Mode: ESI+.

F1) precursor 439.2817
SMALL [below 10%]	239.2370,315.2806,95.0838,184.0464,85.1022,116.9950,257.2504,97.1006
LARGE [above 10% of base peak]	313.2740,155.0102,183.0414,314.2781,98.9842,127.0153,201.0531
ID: [M+H]+ of C21H43O7P; a weak lead is CCCCCCCCCCCCCCCC(=O)OCC(O)COP(=O)(O)OCC or something close to it. Class: Glycerophospholipids. Confidence 0.69. tR 472 s.
Peaks: 98.9842: H4O4P+ | 127.0153: C2H8O4P+ | 155.0102: C3H8O5P+ | 183.0414: C5H12O5P+ | 201.0531: C5H14O6P+ | 313.2740: C19H37O3+
Candidates for C21H43O7P [M+H]+, with the chance of each: 0.69 CCCCCCCCCCCCCCCC(=O)OCC(O)COP(=O)(O)OCC | 0.07 CCCCCCCCCCCCCCCC(=O)OCC(O)COP(=O)(OC)OC | 0.24 none of these

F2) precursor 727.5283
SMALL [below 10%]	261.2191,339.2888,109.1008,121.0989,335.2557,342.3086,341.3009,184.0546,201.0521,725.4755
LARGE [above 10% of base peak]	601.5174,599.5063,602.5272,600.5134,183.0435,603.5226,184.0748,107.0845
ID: C41H76O8P+; most likely C41H75O8P as [M+H]+. No structure assigned. Confidence 0.86. tR 500 s.
Peaks: 109.1008: C8H13+ | 183.0435: C12H7O2+ | 201.0521: C5H14O6P+ | 339.2888: C21H39O3+ | 600.5134: C39H68O4+• | 601.5174: C39H69O4+ | 602.5272: C39H70O4+•
Candidates for C41H75O8P [M+H]+, with the chance of each: 0.30 CCCCCC=CCC=CCCCCCCCC(=O)OC(COC(=O)CCCCCCCC=CCCCCCCCC)COP(=O)(O)OCC | 0.04 CCCCCC=CCC=CCCCCCCCCCC(=O)OC(COC(=O)CCCCCCCC=CCCCCCC)COP(=O)(O)OCC | 0.66 none of these

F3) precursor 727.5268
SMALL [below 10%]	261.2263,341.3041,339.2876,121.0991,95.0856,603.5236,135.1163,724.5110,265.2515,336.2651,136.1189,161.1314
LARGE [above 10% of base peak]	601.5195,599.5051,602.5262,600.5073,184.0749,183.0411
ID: C41H76O8P+; most likely C41H75O8P as [M+H]+. No structure assigned. Confidence 0.93. tR 505 s.
Peaks: 95.0856: C7H11+ | 135.1163: C10H15+ | 183.0411: C5H12O5P+ | 341.3041: C21H41O3+ | 599.5051: C39H67O4+ | 601.5195: C39H69O4+ | 602.5262: C39H70O4+•
Candidates for C41H75O8P [M+H]+, with the chance of each: 0.30 CCC=CCC=CCC=CCCCCCCCC(=O)OC(COC(=O)CCCCCCCCCCCCCCCCC)COP(=O)(O)OCC | 0.05 CCCCCC=CCC=CCCCCCCCCCC(=O)OC(COC(=O)CCCCCCCC=CCCCCCC)COP(=O)(O)OCC | 0.65 none of these

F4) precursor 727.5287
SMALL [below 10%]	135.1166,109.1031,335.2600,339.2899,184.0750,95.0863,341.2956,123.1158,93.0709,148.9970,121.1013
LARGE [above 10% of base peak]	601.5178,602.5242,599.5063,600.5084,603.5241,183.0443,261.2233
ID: C41H76O8P+; most likely C41H75O8P as [M+H]+. No structure assigned. tR 522 s.

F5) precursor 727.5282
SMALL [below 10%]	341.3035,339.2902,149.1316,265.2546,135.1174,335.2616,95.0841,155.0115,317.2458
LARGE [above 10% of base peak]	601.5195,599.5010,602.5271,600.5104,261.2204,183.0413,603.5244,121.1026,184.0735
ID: C41H76O8P+; most likely C41H75O8P as [M+H]+. No structure assigned. Confidence 0.94. tR 536 s.
Peaks: 135.1174: C10H15+ | 149.1316: C11H17+ | 155.0115: C3H8O5P+ | 183.0413: C5H12O5P+ | 184.0735: C9H12O4+• | 261.2204: C18H29O+ | 339.2902: C21H39O3+ | 600.5104: C39H68O4+• | 601.5195: C39H69O4+ | 602.5271: C39H70O4+•
Candidates for C41H75O8P [M+H]+, with the chance of each: 0.30 CCC=CCC=CCC=CCCCCCCCC(=O)OC(COC(=O)CCCCCCCCCCCCCCCCC)COP(=O)(O)OCC | 0.05 CCCCCC=CCC=CCCCCCCCCCC(=O)OC(COC(=O)CCCCCCCC=CCCCCCC)COP(=O)(O)OCC | 0.65 none of these

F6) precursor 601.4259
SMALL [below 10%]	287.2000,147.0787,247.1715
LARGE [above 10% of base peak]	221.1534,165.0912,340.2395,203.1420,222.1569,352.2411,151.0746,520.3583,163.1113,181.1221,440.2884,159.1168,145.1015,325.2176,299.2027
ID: Best ion formula, uncertain: C40H57O4+. Confidence 0.79. tR 548 s.
Peaks: 145.1015: C11H13+ | 151.0746: C9H11O2+ | 159.1168: C12H15+ | 163.1113: C11H15O+ | 165.0912: C10H13O2+ | 181.1221: C11H17O2+ | 221.1534: C14H21O2+ | 287.2000: C19H27O2+ | 325.2176: C22H29O2+ | 340.2395: C23H32O2+• | 352.2411: C24H32O2+•

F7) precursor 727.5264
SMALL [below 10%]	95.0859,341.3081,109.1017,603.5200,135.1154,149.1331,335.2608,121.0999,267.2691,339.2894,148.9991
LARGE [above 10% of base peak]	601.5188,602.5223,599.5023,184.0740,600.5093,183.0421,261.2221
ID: Low-mass fragments fit 149.1331 C11H17+, 109.1017 C8H13+, 95.0859 C7H11+. No formula scored well. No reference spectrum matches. tR 572 s.

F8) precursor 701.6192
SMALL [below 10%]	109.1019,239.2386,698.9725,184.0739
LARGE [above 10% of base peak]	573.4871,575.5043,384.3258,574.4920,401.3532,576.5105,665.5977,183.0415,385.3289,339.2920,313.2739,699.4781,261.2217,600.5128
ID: Best ion formula, uncertain: C44H81N2O4+. Confidence 0.52. tR 579 s.
Peaks: 109.1019: C8H13+ | 261.2217: C18H29O+ | 313.2739: C19H37O3+ | 339.2920: C24H37N+• | 384.3258: C26H42NO+ | 401.3532: C26H45N2O+ | 573.4871: C37H65O4+ | 575.5043: C37H67O4+ | 600.5128: C39H68O4+• | 665.5977: C44H77N2O2+ (loss of 2 H2O)
Candidates for C44H80N2O4 [M+H]+, with the chance of each: 0.14 CCCCCCC(O)CCCCCCCCCCC(=O)NCc1cccc(CNC(=O)CCCCCCCCCCC(O)CCCCCC)c1 | 0.08 CCCCCCC(O)CCCCCCCCCCC(=O)NCc1ccc(CNC(=O)CCCCCCCCCCC(O)CCCCCC)cc1 | 0.78 none of these

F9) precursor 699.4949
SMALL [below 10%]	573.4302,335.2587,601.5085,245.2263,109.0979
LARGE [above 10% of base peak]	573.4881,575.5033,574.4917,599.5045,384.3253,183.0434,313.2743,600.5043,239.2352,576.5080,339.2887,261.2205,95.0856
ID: Likely CCC=CCC=CCC=CCCCCCCCC(=O)OC(COC(=O)CCCCCCCCCCCCCCC)COP(=O)(O)OCC or a close isomer (C39H71O8P, [M+H]+). Confidence 0.88. tR 582 s.
Peaks: 95.0856: C7H11+ | 183.0434: C12H7O2+ | 245.2263: C18H29+ | 261.2205: C18H29O+ | 313.2743: C19H37O3+ | 335.2587: C21H35O3+ | 339.2887: C21H39O3+ | 573.4302: C32H62O6P+ | 573.4881: C37H65O4+ | 575.5033: C37H67O4+ | 599.5045: C39H67O4+ (loss of H5O4P)
Candidates for C39H71O8P [M+H]+, with the chance of each: 0.31 CCC=CCC=CCC=CCCCCCCCC(=O)OC(COC(=O)CCCCCCCCCCCCCCC)COP(=O)(O)OCC | 0.69 none of these

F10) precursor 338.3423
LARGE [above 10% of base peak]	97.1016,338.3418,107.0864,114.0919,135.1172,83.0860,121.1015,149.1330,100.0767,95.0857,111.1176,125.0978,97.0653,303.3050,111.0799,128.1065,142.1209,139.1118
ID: A weak lead: FA 22:1 amide, C22H43NO, [M+H]+. Confidence 0.51. tR 586 s.
Peaks: 83.0860: C6H11+ | 95.0857: C7H11+ | 97.0653: C6H9O+ | 97.1016: C7H13+ | 100.0767: C5H10NO+ | 107.0864: C8H11+ | 111.0799: C7H11O+ | 111.1176: C8H15+ | 114.0919: C6H12NO+ | 121.1015: C9H13+ | 128.1065: C7H14NO+ | 135.1172: C10H15+ | 139.1118: C9H15O+ | 149.1330: C11H17+ | 303.3050: C22H39+ (loss of H2O + NH3) | 338.3418: C22H44NO+ (precursor)

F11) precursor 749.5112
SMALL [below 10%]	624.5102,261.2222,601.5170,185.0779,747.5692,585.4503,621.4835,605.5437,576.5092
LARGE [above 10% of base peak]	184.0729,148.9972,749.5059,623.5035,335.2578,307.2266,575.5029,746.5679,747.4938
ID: Tentative formulas, best first: C41H75NaO8P+, score 0.20. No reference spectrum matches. tR 587 s.

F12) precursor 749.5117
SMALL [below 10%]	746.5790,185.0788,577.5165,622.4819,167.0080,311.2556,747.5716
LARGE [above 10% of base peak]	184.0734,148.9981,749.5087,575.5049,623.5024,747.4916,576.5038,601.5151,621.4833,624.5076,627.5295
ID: Tentative formulas, best first: C41H75NaO8P+, score 0.08. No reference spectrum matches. tR 595 s.

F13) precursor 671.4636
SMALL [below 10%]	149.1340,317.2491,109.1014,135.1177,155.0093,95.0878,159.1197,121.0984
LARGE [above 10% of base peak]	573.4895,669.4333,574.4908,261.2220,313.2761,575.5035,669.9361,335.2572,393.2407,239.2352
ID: Best ion formula, uncertain: C37H68O8P+. This spectrum alone may not be enough to confirm it. Confidence 0.71. tR 595 s.
Peaks: 109.1014: C8H13+ | 135.1177: C10H15+ | 261.2220: C18H29O+ | 335.2572: C21H35O3+ | 393.2407: C19H38O6P+ | 573.4895: C37H65O4+ (loss of H3PO4) | 575.5035: C37H67O4+ (loss of HO4P)

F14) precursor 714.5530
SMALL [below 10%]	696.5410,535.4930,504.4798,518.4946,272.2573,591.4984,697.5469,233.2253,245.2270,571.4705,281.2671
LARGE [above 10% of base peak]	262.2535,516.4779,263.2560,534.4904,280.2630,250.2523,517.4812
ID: A weak lead: HexCer 34:2;O3, C40H75NO9, [M+H]+. Confidence 0.53. tR 596 s.
Peaks: 250.2523: C17H32N+ | 262.2535: C18H32N+ | 280.2630: C18H34NO+ | 504.4798: C33H62NO2+ | 516.4779: C34H62NO2+ | 518.4946: C34H64NO2+ | 534.4904: C34H64NO3+ | 591.4984: C37H67O5+ | 696.5410: C40H74NO8+ (loss of H2O)

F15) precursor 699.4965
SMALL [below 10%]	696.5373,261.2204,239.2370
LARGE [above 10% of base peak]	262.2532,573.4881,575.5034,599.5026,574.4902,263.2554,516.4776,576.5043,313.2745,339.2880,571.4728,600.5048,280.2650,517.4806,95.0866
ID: Composition C39H72O8P+; not identified further. tR 597 s.

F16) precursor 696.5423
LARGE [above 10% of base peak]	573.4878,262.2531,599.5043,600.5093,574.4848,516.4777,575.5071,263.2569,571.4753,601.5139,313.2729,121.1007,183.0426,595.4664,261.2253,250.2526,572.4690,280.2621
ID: Best ion formula, uncertain: C40H74NO8+. Confidence 0.52. tR 600 s.
Peaks: 121.1007: C9H13+ | 250.2526: C17H32N+ | 262.2531: C18H32N+ | 313.2729: C19H37O3+ | 516.4777: C34H62NO2+ | 573.4878: C37H65O4+ | 574.4848: C36H64NO4+ | 599.5043: C39H67O4+ (loss of CH7NO4)

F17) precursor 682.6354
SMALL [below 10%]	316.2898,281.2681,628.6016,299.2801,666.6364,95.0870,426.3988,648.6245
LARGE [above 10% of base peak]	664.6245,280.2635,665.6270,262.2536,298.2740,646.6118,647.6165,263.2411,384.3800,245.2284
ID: Precursor loses H2O to 664.6245. No formula scored well. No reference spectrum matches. tR 602 s.

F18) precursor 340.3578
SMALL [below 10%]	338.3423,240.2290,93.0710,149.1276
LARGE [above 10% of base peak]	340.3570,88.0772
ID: Best ion formula, uncertain: C22H46NO+. tR 602 s.

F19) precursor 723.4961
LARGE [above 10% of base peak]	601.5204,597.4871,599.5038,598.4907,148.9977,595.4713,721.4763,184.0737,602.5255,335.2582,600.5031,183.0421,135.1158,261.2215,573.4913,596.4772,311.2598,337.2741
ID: [M+H]+ of C41H71O8P; a weak lead is CCC=CCC=CCC=CCCCCCCCC(=O)OC(COC(=O)CCCCCCCC=CCC=CCCCCC)COP(=O)(O)OCC or something close to it. Confidence 0.51. tR 603 s.
Peaks: 183.0421: C5H12O5P+ | 184.0737: C9H12O4+• | 261.2215: C18H29O+ | 335.2582: C21H35O3+ | 337.2741: C21H37O3+ | 599.5038: C39H67O4+ | 601.5204: C39H69O4+
Candidates for C41H71O8P [M+H]+, with the chance of each: 0.33 CCC=CCC=CCC=CCCCCCCCC(=O)OC(COC(=O)CCCCCCCC=CCC=CCCCCC)COP(=O)(O)OCC | 0.06 CCC=CCC=CCC=CCCCCCCCCCC(=O)OC(COC(=O)CCCCCCCC=CCC=CCCC)COP(=O)(O)OCC | 0.61 none of these

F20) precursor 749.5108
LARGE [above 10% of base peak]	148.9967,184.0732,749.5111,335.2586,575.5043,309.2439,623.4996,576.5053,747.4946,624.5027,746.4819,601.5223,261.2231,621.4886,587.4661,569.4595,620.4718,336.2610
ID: No formula scored well. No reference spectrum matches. tR 603 s.

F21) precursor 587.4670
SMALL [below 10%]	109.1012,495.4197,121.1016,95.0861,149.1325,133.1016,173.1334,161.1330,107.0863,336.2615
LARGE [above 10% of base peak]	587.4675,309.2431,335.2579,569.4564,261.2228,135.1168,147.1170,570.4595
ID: Best ion formula, uncertain: C37H63O5+. tR 604 s.
Peaks: 95.0861: C7H11+ | 107.0863: C8H11+ | 109.1012: C8H13+ | 121.1016: C9H13+ | 133.1016: C10H13+ | 135.1168: C10H15+ | 147.1170: C11H15+ | 149.1325: C11H17+ | 161.1330: C12H17+ | 173.1334: C13H17+ | 309.2431: C19H33O3+ | 335.2579: C21H35O3+ | 495.4197: C34H55O2+ (loss of C3H8O3) | 569.4564: C37H61O4+ (loss of H2O) | 587.4675: C37H63O5+ (precursor)

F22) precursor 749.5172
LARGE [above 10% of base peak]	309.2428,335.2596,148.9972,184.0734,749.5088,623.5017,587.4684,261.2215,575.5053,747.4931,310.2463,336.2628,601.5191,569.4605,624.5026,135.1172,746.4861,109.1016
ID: Low-mass fragments fit 135.1172 C10H15+, 109.1016 C8H13+. No formula scored well. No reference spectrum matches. tR 605 s.

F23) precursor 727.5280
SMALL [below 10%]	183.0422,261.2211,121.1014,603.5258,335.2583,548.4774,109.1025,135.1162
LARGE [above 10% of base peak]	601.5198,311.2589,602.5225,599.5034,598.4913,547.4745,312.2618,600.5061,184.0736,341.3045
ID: C41H76O8P+; most likely C41H75O8P as [M+H]+. No structure assigned. Confidence 0.86. tR 605 s.
Peaks: 121.1014: C9H13+ | 135.1162: C10H15+ | 183.0422: C5H12O5P+ | 184.0736: C9H12O4+• | 261.2211: C18H29O+ | 311.2589: C19H35O3+ | 335.2583: C21H35O3+ | 341.3045: C21H41O3+ | 547.4745: C35H63O4+ | 599.5034: C39H67O4+ | 601.5198: C39H69O4+
Candidates for C41H75O8P [M+H]+, with the chance of each: 0.30 CCCCCC=CCC=CCCCCCCCC(=O)OC(COC(=O)CCCCCCCC=CCCCCCCCC)COP(=O)(O)OCC | 0.04 CCCCCC=CCC=CCCCCCCCCCC(=O)OC(COC(=O)CCCCCCCC=CCCCCCC)COP(=O)(O)OCC | 0.66 none of these

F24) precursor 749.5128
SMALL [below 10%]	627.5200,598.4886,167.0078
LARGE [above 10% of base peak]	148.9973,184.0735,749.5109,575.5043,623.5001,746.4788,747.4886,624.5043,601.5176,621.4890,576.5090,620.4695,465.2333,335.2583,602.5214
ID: Precursor loses C5H7NO3 to 620.4695. No formula scored well. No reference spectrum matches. tR 608 s.

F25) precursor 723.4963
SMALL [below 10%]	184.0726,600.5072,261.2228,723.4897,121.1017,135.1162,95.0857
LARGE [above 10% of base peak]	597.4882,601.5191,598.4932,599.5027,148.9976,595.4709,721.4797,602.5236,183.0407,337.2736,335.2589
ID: [M+H]+ of C41H71O8P; a weak lead is CCC=CCC=CCC=CCCCCCCCC(=O)OC(COC(=O)CCCCCCCC=CCC=CCCCCC)COP(=O)(O)OCC or something close to it. Confidence 0.51. tR 610 s.
Peaks: 95.0857: C7H11+ | 121.1017: C9H13+ | 135.1162: C10H15+ | 335.2589: C21H35O3+ | 337.2736: C21H37O3+ | 597.4882: C39H65O4+ | 599.5027: C39H67O4+ | 601.5191: C39H69O4+ | 723.4897: C41H72O8P+ (precursor)
Candidates for C41H71O8P [M+H]+, with the chance of each: 0.34 CCC=CCC=CCC=CCCCCCCCC(=O)OC(COC(=O)CCCCCCCC=CCC=CCCCCC)COP(=O)(O)OCC | 0.06 CCC=CCC=CCC=CCCCCCCCCCC(=O)OC(COC(=O)CCCCCCCC=CCC=CCCC)COP(=O)(O)OCC | 0.60 none of these

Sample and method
Source given for the study: food metagenome
Acquired on: maXis
Run details: material: Mango_raw
Study: Qemistree Food data set with inputs
Tags: food, metabolome, Global FoodOmics
